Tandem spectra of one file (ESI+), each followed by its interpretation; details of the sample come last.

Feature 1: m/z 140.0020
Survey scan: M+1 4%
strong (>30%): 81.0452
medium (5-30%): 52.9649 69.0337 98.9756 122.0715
Formula: undetermined. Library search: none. It comes off at 357 s. Collision energy 35.

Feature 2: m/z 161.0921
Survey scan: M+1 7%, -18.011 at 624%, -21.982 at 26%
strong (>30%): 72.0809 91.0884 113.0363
Ion C6H13N2O3+, likely [M+H]+ of C6H12N2O3; structure open. It comes off at 358 s. Collision energy 35.

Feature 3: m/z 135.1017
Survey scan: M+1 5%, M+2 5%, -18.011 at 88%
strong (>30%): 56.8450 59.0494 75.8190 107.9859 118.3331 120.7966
Ion formula C6H15O3+; adduct and structure open. A better scan would help confirm this. Some main peaks are unassigned, so the spectrum may be mixed. It comes off at 358 s. Collision energy 35.

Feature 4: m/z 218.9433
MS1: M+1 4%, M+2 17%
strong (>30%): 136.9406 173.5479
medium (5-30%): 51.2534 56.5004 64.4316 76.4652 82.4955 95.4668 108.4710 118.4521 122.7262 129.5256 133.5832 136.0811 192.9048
Likely inorganic or metal-containing ion. A better scan would help confirm this. (p = 0.78). It comes off at 358 s. Collision energy 35.

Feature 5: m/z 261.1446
strong (>30%): 57.0703 [C4H9+] 59.0495 [C3H7O+] 86.0969 [C5H12N+]
medium (5-30%): 69.0701 [C5H9+] 71.0859 [C5H11+] 85.1017 [C6H13+] 100.0760 [C5H10NO+] 103.0759 [C5H11O2+] 112.8960 148.0610 [C5H10NO4+]
weak (<5%): 76.9196 145.1579 149.9645 149.9845 149.9938 150.0034 156.9326
Ion C11H21N2O5+, likely [M+H]+ of C11H20N2O5; structure open. Class: Carboxylic acids and derivatives. (p = 0.88) The spectrum may be mixed. It comes off at 358 s. Collision energy 35.
Structure candidates for C11H20N2O5 [M+H]+, most likely first: Isoleucylglutamate, CCC(C)C(N)C(=O)NC(CCC(=O)O)C(=O)O, p=15% | Leu-Glu, CC(C)CC(N)C(=O)NC(CCC(=O)O)C(=O)O, p=14% | something else, p=71%

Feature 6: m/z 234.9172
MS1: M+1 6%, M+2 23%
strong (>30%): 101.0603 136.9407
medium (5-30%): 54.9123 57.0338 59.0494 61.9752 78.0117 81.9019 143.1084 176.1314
Mass differences fit H3PO4 to 136.9407. Formula: undetermined. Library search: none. It comes off at 359 s. Collision energy 35.

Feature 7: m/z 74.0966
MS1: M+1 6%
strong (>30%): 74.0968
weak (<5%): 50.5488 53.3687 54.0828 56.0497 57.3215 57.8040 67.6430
Ion formula C4H12N+; adduct and structure open. A better scan would help confirm this. It comes off at 359 s. Collision energy 35.

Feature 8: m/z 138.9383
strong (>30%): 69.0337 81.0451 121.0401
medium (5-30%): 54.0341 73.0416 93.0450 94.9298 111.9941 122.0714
Formula: undetermined. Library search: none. The spectrum may be mixed. It comes off at 359 s. Collision energy 35.

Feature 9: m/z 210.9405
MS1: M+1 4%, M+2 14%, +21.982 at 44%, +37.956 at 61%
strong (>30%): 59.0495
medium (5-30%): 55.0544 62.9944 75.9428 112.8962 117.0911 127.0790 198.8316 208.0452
Formula: undetermined. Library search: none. It comes off at 360 s. Collision energy 35.

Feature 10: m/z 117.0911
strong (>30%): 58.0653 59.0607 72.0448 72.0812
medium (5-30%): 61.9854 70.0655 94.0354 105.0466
Small ions: 72.0812 C4H10N+, 72.0448 C3H6NO+, 70.0655 C4H8N+, 59.0607 C2H7N2+, 58.0653 C3H8N+. Formula: undetermined. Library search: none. The spectrum may be mixed. It comes off at 360 s. Collision energy 35.

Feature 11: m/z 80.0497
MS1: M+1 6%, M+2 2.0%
strong (>30%): 80.0499 [C5H6N+ precursor]
medium (5-30%): 53.0389 [C4H5+]
weak (<5%): 51.0232 [C4H3+]
Ion formula C5H6N+; adduct and structure open. (p = 0.99). It comes off at 361 s. Collision energy 35.

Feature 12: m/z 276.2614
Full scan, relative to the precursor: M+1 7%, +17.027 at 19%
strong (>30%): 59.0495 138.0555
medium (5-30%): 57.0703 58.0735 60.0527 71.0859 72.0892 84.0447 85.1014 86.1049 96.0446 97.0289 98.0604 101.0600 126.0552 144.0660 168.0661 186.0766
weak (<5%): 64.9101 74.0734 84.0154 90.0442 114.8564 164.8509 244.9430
Ion formula C16H35O3+; adduct and structure open. What was isolated is the M+1 isotope of that ion. It comes off at 361 s. Collision energy 35.

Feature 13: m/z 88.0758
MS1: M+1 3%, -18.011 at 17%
strong (>30%): 60.0448 [C2H6NO+] 70.0654 [C4H8N+] 88.0762 [C4H10NO+ precursor]
medium (5-30%): 53.3326 71.3498
Ion C4H10NO+, likely [M+H]+ of C4H9NO; structure open. (p = 0.95). It comes off at 362 s. Collision energy 35.
Structure candidates for C4H9NO [M+H]+, most likely first: N-ethylacetamide, CCNC(C)=O, p=12% | something else, p=88%

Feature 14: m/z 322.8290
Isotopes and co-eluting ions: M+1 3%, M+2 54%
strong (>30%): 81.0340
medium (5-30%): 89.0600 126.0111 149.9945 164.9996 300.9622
Small ions: 89.0600 C4H9O2+, 81.0340 C5H5O+. Possible markers: 89.0600 (polyethylene glycol unit). Formula: undetermined. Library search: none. It comes off at 362 s. Collision energy 35.

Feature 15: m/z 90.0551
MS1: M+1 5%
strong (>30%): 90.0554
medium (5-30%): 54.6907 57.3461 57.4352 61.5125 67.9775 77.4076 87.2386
Ion formula C3H8NO2+; adduct and structure open. A better scan would help confirm this. It comes off at 363 s. Collision energy 35.

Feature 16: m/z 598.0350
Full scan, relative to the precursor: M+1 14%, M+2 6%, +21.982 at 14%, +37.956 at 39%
strong (>30%): 250.0943 [C10H12N5O3+] 386.0277 598.0371 [C15H23KN5O14P2+ precursor]
medium (5-30%): 97.0289 [C5H5O2+] 134.9846 136.0624 [C5H6N5+] 174.0181 216.9073 232.9617 250.9727 312.9286 [C5H8KO9P2+] 330.9399 346.9943 348.9501 444.9720 462.9824 465.9945 [C10H15KN5O10P2+]
weak (<5%): 53.0634 62.0099 89.9609 109.9254 168.9424 214.9519 268.9829 344.8923 368.0164 408.9502 532.2908 580.0286
Ion formula probably C15H23KN5O14P2+. (p = 0.61). It comes off at 363 s. Collision energy 35.
Structure candidates for C15H23N5O14P2 [M+K]+, most likely first: Adenosine 5'-diphosphoribose, Nc1ncnc2c1ncn2C1OC(COP(=O)(O)OP(=O)(O)OCC2OC(O)C(O)C2O)C(O)C1O, p=10% | something else, p=90%

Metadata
Source: Vibrio cholerae
MS platform: Thermo Fusion Orbitrap
Run details: material: bacterial cells; genotype: wild type; strain: N16961 background; method: hilic pos; sample source: Bacterial origin
Study: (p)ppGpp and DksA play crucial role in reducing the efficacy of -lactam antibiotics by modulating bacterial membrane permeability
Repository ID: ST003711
